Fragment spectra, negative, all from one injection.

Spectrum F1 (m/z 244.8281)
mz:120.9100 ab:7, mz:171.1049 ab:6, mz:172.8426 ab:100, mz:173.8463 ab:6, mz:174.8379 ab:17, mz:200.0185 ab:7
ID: Reads as inorganic or metal-containing ion. RT 30 s.

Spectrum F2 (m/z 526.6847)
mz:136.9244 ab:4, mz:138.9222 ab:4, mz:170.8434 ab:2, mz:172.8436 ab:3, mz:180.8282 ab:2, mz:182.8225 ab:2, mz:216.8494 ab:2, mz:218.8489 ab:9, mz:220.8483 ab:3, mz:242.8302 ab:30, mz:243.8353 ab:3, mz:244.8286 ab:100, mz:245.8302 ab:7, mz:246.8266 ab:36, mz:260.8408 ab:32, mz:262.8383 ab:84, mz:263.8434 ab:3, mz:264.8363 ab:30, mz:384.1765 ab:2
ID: Reads as inorganic or metal-containing ion. RT 30 s.

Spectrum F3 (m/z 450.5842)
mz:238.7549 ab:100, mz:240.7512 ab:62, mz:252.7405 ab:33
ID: Reads as inorganic or metal-containing ion. A better scan would help confirm this. RT 489 s.

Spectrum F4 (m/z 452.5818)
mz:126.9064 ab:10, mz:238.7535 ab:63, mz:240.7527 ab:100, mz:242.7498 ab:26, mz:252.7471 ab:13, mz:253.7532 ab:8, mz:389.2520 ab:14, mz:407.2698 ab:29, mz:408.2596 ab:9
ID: Reads as inorganic or metal-containing ion. RT 492 s.

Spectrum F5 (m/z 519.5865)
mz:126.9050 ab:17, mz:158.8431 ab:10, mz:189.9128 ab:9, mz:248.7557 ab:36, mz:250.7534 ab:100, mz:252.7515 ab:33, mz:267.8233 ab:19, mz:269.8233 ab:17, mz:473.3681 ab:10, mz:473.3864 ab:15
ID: Reads as inorganic or metal-containing ion. The spectrum may be mixed. RT 511 s.

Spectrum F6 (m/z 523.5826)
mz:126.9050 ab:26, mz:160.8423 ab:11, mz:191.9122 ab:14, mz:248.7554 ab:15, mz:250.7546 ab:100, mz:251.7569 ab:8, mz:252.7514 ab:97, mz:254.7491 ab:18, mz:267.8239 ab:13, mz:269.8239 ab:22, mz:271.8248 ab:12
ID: Reads as inorganic or metal-containing ion. RT 512 s.

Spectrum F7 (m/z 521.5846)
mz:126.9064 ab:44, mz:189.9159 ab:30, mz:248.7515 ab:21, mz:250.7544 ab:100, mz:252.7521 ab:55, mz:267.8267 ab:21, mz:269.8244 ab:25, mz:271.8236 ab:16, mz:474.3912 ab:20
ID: Reads as inorganic or metal-containing ion. RT 514 s.

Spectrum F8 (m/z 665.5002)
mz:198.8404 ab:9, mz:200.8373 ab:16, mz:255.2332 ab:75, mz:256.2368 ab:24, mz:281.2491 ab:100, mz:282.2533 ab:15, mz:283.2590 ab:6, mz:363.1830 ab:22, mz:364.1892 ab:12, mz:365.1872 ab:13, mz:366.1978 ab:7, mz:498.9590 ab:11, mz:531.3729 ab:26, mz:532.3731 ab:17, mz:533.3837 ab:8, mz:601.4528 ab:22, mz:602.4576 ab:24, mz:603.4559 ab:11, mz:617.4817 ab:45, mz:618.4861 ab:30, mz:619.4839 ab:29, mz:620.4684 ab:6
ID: Best ion formula, uncertain: C39H69O8-. The spectrum may be mixed. RT 641 s.
Peak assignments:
  255.2332 C16H31O2-
  281.2491 C18H33O2-
  363.1830 C20H27O6-
  364.1892 C20H28O6-•
  533.3837 C32H53O6-
  602.4576 C37H62O6-•
  618.4861 C38H66O6-•

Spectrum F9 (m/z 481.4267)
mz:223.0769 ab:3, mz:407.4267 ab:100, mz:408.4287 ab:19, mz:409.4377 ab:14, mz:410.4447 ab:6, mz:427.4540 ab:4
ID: Likely formula C30H58O4 ([M-H]-, ion C30H57O4-). RT 658 s.
Peak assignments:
  407.4267 C28H55O-

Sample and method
Organism or sample type: Asparagopsis taxiformis
Instrument: Bruker timsTOF
Study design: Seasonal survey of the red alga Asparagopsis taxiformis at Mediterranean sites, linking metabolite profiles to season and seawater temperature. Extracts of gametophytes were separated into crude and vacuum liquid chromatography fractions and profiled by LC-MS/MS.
Material: gametophyte thalli
Sampling year: 2022
Time: Fall
This injection: temp: 26
Study: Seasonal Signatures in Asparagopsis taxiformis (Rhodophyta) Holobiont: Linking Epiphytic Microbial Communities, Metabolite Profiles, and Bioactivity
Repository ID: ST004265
